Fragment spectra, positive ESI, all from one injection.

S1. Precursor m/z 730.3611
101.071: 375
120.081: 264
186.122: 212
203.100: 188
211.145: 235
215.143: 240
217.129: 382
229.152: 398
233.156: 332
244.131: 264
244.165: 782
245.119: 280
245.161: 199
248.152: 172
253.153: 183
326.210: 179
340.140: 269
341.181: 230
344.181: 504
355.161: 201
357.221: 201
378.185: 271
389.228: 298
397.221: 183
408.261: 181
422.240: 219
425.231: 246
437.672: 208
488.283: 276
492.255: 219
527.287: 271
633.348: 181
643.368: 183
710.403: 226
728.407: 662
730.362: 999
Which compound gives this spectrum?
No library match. Formula: undetermined. Fragments with one fitting formula: 120.081 C8H10N+, 101.071 C4H9N2O+. Possible markers: 120.081 (phenylalanine immonium). tR 3.8 min.

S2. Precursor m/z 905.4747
120.077: 84 "C3H10N3O2+"
197.044: 94
209.128: 88 "C11H17N2O2+"
217.133: 205 "C13H17N2O+"
227.105: 116
230.114: 120
245.122: 111
246.128: 84 "C18H16N+"
261.139: 81
296.155: 165 "C9H22N5O6+"
316.164: 113 "C17H22N3O3+"
318.178: 120
326.173: 79
344.180: 953
345.187: 175
397.245: 94
399.205: 81
440.252: 159
455.177: 81
491.257: 133
534.309: 126
536.315: 84
562.303: 150
562.352: 79
563.303: 86
573.296: 84
588.304: 999
589.306: 358
590.217: 102 "C25H32N7O10+"
590.307: 250
617.325: 80
636.226: 79 "C31H34N5O10+"
636.291: 79
659.338: 183
812.890: 79
905.472: 414 "precursor"
Best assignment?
[M+H]+ of C46H64N8O11; a weak lead is CC(NC(=O)C(NC(=O)C(N)Cc1ccccc1)C(C)C)C(=O)N1CCCC1C(=O)NC(Cc1ccccc1)C(=O)N1CCCC1C(=O)NC(CCC(=O)O)C(=O)NC(C(=O)O)C(C)C or something close to it. Likely class: Carboxylic acids and derivatives. tR 4.3 min.
Structure candidates for C46H64N8O11 [M+H]+, most likely first: 0.60 CC(NC(=O)C(NC(=O)C(N)Cc1ccccc1)C(C)C)C(=O)N1CCCC1C(=O)NC(Cc1ccccc1)C(=O)N1CCCC1C(=O)NC(CCC(=O)O)C(=O)NC(C(=O)O)C(C)C; 0.40 not listed

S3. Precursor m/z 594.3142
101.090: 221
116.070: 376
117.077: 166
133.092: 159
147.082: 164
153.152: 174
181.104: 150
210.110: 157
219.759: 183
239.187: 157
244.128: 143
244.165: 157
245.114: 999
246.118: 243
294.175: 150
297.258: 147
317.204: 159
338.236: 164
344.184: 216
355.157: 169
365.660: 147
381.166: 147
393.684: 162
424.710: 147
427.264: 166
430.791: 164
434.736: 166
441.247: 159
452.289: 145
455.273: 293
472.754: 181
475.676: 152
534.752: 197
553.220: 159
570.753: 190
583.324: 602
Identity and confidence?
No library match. Formula: undetermined. Fragments with one fitting formula: 116.070 C5H10NO2+. tR 4.5 min.

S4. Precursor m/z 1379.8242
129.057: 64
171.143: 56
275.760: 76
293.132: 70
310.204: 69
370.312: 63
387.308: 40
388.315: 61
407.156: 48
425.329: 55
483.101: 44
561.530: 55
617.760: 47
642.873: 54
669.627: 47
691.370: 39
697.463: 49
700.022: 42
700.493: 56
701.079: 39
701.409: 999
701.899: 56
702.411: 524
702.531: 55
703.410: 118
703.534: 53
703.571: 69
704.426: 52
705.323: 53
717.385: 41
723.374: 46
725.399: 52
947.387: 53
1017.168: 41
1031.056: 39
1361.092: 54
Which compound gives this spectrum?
Ion formula probably C68H124NaO26+. Another ion of the same compound would help confirm this. Some main peaks are unassigned, so the spectrum may be mixed. tR 7.6 min.

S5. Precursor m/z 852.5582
133.080: 93
140.068: 104
140.089: 108
146.117: 93 "C7H16NO2+"
169.120: 102
184.075: 514 "C12H10NO+"
189.112: 93 "C9H17O4+"
193.091: 128
220.018: 122
260.919: 89
270.968: 138 "C2H8O13P+"
274.969: 85
286.073: 100 "C15H12NO5+"
299.256: 85 "C18H35O3+"
304.079: 126
315.231: 130 "C21H31O2+"
384.216: 87
402.780: 108
439.753: 114
465.330: 104
497.446: 97
547.487: 116
548.906: 83
549.488: 999 "C35H65O4+"
550.491: 248
551.569: 122
608.256: 87
632.377: 91 "C28H59NO12P+"
681.065: 102
686.523: 102
709.659: 112
735.484: 120
768.523: 114
769.537: 118
793.522: 83 "C41H78O12P+"
817.562: 85
Best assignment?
Ion formula probably C43H83NO13P+. tR 9.1 min.

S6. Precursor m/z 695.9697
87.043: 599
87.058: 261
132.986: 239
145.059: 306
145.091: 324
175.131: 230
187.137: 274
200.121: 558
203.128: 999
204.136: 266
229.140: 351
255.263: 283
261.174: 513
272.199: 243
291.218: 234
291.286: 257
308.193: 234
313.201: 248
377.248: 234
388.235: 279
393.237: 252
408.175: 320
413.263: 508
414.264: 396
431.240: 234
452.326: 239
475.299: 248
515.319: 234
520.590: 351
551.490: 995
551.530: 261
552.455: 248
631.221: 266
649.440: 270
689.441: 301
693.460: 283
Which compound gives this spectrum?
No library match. Formula: undetermined. Fragments with one fitting formula: 145.059 C5H9N2O3+, 87.043 C4H7O2+. tR 9.8 min.

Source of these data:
Source given for the study: Homo sapiens
Instrument: maXis
Preparation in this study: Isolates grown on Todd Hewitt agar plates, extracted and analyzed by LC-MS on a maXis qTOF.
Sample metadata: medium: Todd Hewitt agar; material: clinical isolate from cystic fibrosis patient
Title: CF Strains Todd Hewitt Agar
